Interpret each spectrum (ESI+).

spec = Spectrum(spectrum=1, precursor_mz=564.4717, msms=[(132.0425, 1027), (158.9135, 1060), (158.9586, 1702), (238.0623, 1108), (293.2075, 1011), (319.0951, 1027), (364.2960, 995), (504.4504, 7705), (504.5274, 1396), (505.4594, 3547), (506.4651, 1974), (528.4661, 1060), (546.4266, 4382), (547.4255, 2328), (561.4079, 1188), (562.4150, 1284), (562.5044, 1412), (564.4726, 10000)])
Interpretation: Precursor loses C2H4O2 to 504.4504. Retention 14.6 min.

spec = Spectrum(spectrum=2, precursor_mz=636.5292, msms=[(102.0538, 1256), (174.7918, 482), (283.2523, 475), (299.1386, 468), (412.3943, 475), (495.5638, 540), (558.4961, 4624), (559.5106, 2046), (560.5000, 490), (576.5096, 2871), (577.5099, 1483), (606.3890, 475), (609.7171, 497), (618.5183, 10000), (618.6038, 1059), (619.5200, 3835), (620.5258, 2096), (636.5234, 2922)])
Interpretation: Precursor loses H2O to 618.5183, C2H4O2 to 576.5096. By mass alone: 102.0538 C4H8NO2+. Retention 14.5 min.

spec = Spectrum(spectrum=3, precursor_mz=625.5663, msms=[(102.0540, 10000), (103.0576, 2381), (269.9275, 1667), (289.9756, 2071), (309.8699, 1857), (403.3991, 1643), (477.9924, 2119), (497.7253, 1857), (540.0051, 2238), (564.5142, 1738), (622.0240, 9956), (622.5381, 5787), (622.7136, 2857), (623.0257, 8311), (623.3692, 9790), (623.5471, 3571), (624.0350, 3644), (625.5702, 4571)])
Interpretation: By mass alone: 102.0540 C4H8NO2+. Retention 14.4 min.

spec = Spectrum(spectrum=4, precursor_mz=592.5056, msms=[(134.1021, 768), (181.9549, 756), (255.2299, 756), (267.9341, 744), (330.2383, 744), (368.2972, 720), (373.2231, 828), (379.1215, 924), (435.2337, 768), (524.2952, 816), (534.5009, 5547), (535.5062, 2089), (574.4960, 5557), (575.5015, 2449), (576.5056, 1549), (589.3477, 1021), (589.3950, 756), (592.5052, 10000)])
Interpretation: Precursor loses H2O to 574.4960. Candidate ion formulas, none certain: C40H66NO2+ (score 0.93, explains 42%). Assuming C40H66NO2+: peaks explained: 574.4960 C40H64NO+, 534.5009 C38H64N+, 255.2299 C16H31O2+. Retention 15.5 min.

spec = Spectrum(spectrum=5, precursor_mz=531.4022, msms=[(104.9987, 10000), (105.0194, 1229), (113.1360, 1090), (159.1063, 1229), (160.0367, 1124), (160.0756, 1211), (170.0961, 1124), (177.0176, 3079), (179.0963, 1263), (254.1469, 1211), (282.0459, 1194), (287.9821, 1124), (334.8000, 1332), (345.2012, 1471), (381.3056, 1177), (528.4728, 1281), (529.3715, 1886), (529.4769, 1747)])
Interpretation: Ion formula probably C33H55O5+. Another ion of the same compound would help confirm this. Some main peaks are unassigned, so the spectrum may be mixed. Retention 14.3 min.

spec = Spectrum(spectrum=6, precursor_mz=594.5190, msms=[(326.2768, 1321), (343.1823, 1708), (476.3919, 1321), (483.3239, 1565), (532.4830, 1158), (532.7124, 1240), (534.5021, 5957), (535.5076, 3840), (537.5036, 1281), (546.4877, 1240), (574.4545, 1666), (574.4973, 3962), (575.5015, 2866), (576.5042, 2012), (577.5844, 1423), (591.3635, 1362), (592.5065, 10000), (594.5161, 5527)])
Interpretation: Candidate ion formulas, none certain: C40H68NO2+ (score 0.17, explains 50%). Retention 15.5 min.

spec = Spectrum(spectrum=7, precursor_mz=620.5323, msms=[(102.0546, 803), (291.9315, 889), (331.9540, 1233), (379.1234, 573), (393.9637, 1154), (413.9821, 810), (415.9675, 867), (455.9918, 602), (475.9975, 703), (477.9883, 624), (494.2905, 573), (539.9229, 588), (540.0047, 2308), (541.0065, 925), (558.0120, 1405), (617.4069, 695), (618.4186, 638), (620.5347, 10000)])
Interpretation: By mass alone: 102.0546 C4H8NO2+. Retention 14.4 min.

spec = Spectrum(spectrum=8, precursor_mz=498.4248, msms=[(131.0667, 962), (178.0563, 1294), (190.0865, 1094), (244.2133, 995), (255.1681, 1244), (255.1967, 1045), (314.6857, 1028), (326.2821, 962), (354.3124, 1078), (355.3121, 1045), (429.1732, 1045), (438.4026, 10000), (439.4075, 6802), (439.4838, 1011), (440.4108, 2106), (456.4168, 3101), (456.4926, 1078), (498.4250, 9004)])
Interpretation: Precursor loses C2H4O2 to 438.4026. Retention 14.4 min.

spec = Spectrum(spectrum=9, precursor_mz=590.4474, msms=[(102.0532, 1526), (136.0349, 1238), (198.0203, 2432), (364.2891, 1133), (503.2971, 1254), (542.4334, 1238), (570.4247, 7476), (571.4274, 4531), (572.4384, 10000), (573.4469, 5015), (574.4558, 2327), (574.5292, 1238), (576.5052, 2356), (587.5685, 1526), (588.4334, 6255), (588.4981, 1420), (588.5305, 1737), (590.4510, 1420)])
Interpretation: Precursor loses H2O to 572.4384. Retention 14.2 min.

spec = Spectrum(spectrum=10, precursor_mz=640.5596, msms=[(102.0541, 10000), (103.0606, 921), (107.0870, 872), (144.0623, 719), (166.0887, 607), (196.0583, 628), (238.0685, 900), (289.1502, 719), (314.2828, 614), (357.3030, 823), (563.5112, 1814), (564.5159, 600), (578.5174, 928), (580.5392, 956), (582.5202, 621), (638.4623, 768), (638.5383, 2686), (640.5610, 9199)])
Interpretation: By mass alone: 102.0541 C4H8NO2+. Retention 14.2 min.

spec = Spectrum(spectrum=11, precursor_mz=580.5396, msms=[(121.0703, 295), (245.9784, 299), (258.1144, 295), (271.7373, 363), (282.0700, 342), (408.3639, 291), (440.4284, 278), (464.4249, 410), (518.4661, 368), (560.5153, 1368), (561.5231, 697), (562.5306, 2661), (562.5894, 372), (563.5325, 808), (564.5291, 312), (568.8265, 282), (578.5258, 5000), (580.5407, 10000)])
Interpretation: Precursor loses H2O to 562.5306. Candidate ion formulas, none certain: C40H70NO+ (score 0.59, explains 47%). If right, neutral C40H69NO, [M+H]+. Assuming C40H70NO+: assigned ions: 562.5306 C40H68N+, 518.4661 C37H60N+, 464.4249 C33H54N+. Retention 14.9 min.

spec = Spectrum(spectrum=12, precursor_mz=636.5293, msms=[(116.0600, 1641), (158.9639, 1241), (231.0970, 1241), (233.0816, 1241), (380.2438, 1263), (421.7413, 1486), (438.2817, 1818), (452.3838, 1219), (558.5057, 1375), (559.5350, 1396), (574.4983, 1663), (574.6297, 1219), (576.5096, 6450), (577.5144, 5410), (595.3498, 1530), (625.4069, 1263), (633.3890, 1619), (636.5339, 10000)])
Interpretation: Precursor loses C2H4O2 to 576.5096. Retention 15.3 min.

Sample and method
Organisms in the study include: Homo sapiens, Rattus norvegicus
MS platform: maXis
Preparation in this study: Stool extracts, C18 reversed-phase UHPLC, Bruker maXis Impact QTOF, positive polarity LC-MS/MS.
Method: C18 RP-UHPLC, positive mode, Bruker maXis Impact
Material: stool
Project: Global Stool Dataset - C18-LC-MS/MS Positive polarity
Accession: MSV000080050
